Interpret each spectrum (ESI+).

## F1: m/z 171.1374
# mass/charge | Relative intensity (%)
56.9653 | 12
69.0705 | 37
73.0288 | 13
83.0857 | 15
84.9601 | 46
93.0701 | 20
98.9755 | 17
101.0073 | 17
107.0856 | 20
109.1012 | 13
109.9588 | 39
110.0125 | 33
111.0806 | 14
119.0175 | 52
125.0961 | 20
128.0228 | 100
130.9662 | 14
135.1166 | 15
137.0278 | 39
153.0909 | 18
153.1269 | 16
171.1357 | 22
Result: C10H19O2+; most likely C10H18O2 as [M+H]+. No structure assigned. Much of the strong signal is not assigned to this ion. Retention time: 1.5 min.

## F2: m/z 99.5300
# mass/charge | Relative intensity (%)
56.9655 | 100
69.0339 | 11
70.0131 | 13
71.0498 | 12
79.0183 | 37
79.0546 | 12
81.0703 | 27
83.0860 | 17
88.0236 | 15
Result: No annotation. Retention time: 1.7 min.

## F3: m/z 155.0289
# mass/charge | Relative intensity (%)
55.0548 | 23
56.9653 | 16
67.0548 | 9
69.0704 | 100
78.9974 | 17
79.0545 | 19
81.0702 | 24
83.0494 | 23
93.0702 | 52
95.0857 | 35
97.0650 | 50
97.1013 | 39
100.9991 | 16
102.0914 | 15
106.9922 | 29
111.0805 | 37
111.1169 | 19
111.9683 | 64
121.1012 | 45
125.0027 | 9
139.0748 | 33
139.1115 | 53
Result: By mass alone: 79.0545 C6H7+, 67.0548 C5H7+, 55.0548 C4H7+. Retention time: 1.9 min.

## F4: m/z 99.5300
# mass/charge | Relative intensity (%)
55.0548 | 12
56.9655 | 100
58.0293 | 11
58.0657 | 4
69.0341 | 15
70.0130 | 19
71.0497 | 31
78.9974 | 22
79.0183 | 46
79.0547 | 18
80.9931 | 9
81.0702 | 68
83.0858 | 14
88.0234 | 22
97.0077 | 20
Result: Not annotated. Retention time: 2.4 min.

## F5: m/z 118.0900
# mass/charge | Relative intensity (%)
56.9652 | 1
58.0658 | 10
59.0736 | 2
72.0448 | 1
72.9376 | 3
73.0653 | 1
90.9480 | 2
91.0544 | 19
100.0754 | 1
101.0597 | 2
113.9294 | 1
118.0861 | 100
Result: No annotation. Retention time: 3.0 min.

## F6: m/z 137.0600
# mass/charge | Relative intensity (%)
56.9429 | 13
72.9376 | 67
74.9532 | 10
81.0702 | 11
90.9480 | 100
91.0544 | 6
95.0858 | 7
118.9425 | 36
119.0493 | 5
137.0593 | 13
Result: Likely inorganic or metal-containing ion. Confidence 0.80. Retention time: 3.7 min.

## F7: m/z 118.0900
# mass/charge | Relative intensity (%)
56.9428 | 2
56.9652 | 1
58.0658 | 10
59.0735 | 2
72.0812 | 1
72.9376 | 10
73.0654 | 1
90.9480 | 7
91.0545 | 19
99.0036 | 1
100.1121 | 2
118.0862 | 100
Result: Unknown. Retention time: 3.9 min.

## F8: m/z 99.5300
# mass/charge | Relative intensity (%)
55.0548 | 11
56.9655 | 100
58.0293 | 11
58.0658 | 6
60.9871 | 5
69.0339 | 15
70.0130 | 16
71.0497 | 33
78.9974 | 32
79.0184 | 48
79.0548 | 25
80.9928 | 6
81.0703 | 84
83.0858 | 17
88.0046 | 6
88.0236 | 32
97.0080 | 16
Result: No confident match or formula. Retention time: 4.6 min.

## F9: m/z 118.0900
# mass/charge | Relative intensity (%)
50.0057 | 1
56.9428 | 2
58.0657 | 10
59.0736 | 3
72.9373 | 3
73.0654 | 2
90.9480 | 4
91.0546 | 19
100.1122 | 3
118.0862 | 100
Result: Unknown. Retention time: 5.0 min.

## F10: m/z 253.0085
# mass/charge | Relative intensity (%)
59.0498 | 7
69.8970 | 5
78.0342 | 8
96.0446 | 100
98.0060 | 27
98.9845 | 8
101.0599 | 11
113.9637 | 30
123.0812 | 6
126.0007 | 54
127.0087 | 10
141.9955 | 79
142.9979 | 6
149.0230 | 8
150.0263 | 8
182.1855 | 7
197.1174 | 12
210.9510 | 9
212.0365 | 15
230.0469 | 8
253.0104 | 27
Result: Likely Dipyrithione, [O-][n+]1ccccc1SSc1cccc[n+]1[O-] or a close isomer (C10H8N2O2S2, [M+H]+). Likely class: Pyridines and derivatives. Confidence 0.89. Retention time: 6.6 min.
Peaks: 78.0342 = C5H4N+ (C5H5NO2S2 lost); 96.0446 = C5H6NO+ (C5H3NOS2 lost); 98.0060 = C4H4NS+ (C6H5NO2S lost); 113.9637 = C3NO2S+ (C7H9NS lost); 126.0007 = C5H4NOS+ (C5H5NOS lost); 141.9955 = C5H4NO2S+ (C5H5NS lost); 253.0104 = precursor
Ranked candidates for C10H8N2O2S2 [M+H]+: Dipyrithione, [O-][n+]1ccccc1SSc1cccc[n+]1[O-] (0.44); other (0.56)

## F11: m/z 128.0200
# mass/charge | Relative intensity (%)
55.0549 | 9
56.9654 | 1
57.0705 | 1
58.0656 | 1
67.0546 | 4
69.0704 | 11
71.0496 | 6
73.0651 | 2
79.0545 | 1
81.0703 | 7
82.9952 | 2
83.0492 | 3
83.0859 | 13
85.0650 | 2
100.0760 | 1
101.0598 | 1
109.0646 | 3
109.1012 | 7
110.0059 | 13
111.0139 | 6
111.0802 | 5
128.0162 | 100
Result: No annotation. Retention time: 6.7 min.

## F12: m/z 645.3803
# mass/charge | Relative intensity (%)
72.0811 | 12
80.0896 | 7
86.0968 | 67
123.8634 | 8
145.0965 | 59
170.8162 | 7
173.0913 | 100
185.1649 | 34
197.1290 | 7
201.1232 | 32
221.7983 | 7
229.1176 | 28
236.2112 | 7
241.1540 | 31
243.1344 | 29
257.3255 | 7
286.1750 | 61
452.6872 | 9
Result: By mass alone: 145.0965 C6H13N2O2+, 86.0968 C5H12N+, 72.0811 C4H10N+. Commonly read as 86.0968 (leucine or isoleucine immonium), though other structures fit. Retention time: 7.5 min.

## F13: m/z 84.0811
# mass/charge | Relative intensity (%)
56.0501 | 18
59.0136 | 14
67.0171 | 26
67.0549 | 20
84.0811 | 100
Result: C5H10N+; most likely C5H9N as [M+H]+. No structure assigned. Retention time: 7.8 min.

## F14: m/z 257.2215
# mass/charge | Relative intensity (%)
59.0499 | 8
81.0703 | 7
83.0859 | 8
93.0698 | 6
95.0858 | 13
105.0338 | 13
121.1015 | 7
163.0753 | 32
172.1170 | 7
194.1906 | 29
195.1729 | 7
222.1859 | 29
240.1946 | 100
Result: C14H29N2O2+; most likely C14H25NO2 as [M+NH4]+. No structure assigned. Confidence 0.74. Retention time: 8.3 min.
Peaks: 59.0499 = C3H7O+ (C11H22N2O lost); 81.0703 = C6H9+ (C8H20N2O2 lost); 83.0859 = C6H11+ (C8H18N2O2 lost); 93.0698 = C7H9+ (C7H20N2O2 lost); 95.0858 = C7H11+ (C7H18N2O2 lost); 105.0338 = C7H5O+ (C7H24N2O lost); 121.1015 = C9H13+ (C5H16N2O2 lost); 194.1906 = C13H24N+ (CH5NO2 lost); 195.1729 = C13H23O+ (CH6N2O lost); 222.1859 = C14H24NO+ (H2O + NH3 lost); 240.1946 = C14H26NO2+ (NH3 lost)

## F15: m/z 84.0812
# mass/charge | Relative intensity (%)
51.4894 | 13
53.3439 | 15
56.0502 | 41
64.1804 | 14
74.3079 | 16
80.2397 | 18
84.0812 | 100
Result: Best ion formula, uncertain: C5H10N+. A better scan would help confirm this. Retention time: 8.3 min.

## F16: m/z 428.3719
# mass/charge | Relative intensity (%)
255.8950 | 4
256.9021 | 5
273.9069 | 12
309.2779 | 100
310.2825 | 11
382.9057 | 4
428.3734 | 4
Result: [M]+ of C25H50NO4; a weak lead is CCCCCCCCC=CCCCCCCCC(=O)OCC[N+](C)(CCO)CCO or something close to it. Confidence 0.57. Retention time: 8.5 min.
Peaks: 309.2779 = C20H37O2+ (C5H13NO2 lost); 428.3734 = precursor
Ranked candidates for C25H50NO4 [M]+: CCCCCCCCC=CCCCCCCCC(=O)OCC[N+](C)(CCO)CCO (0.57); other (0.43)

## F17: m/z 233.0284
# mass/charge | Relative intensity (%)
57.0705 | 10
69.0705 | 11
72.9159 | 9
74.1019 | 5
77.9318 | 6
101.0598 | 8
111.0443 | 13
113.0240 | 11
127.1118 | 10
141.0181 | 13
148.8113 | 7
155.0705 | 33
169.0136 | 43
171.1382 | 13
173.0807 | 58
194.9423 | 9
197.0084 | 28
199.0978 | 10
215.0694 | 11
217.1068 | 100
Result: C8H9O8+; most likely C8H8O8 as [M+H]+. No structure assigned. Much of the strong signal is not assigned to this ion. Retention time: 8.7 min.

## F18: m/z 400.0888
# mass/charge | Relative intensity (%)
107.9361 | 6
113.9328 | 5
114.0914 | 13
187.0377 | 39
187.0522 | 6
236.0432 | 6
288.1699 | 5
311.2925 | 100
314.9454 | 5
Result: Composition C20H15N3NaO5+; not identified further. Another ion of the same compound would help confirm this. Much of the strong signal is not assigned to this ion. Retention time: 8.7 min.

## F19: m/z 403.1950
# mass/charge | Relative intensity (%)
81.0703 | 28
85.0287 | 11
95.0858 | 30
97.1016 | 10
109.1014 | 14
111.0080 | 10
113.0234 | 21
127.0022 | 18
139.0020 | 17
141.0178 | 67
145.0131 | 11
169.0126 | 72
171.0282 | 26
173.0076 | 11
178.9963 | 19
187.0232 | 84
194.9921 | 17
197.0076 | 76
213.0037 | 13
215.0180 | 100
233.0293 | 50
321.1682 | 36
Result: Tentative formulas, best first: C19H31O9+, score 0.60. The first would be C19H30O9 as [M+H]+. If C19H31O9+: fragments: 321.1682 C18H25O5+, 233.0293 C8H9O8+, 215.0180 C8H7O7+, 213.0037 C8H5O7+, 197.0076 C8H5O6+, 187.0232 C7H7O6+, 173.0076 C6H5O6+, 171.0282 C7H7O5+, 169.0126 C7H5O5+, 145.0131 C5H5O5+, 141.0178 C6H5O4+, 127.0022 C5H3O4+, 113.0234 C5H5O3+, 111.0080 C5H3O3+, 109.1014 C8H13+, 97.1016 C7H13+, 95.0858 C7H11+, 85.0287 C4H5O2+, 81.0703 C6H9+. Retention time: 8.8 min.

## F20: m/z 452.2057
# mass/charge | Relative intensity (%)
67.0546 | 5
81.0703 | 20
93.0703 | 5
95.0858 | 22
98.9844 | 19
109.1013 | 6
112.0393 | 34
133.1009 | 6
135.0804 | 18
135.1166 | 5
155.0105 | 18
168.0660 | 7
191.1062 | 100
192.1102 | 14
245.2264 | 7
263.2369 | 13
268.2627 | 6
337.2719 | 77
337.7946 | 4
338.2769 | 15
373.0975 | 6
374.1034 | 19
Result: By mass alone: 133.1009 C10H13+, 112.0393 C5H6NO2+, 109.1013 C8H13+, 95.0858 C7H11+, 93.0703 C7H9+, 81.0703 C6H9+, 67.0546 C5H7+. Retention time: 8.9 min.

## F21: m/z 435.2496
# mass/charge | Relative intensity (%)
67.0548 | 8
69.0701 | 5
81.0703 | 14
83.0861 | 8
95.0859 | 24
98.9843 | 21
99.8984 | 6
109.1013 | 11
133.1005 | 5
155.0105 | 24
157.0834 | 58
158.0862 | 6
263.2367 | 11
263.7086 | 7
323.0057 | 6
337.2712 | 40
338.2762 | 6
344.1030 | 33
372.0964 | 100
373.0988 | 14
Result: Best ion formula, uncertain: C21H40O7P+. Much of the strong signal is not assigned to this ion. Retention time: 8.9 min.

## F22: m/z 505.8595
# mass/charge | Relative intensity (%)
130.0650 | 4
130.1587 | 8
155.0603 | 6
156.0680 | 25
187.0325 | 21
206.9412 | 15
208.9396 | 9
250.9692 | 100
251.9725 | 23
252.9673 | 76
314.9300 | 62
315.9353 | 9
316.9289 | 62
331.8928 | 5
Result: Likely inorganic or metal-containing ion. Confidence 0.80. Retention time: 9.0 min.

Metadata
Listed for the study as a whole: Bacteria, Fungi
Mass spectrometer: Q Exactive Plus
Setting: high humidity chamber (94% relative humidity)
Material: building material coupon swab
Data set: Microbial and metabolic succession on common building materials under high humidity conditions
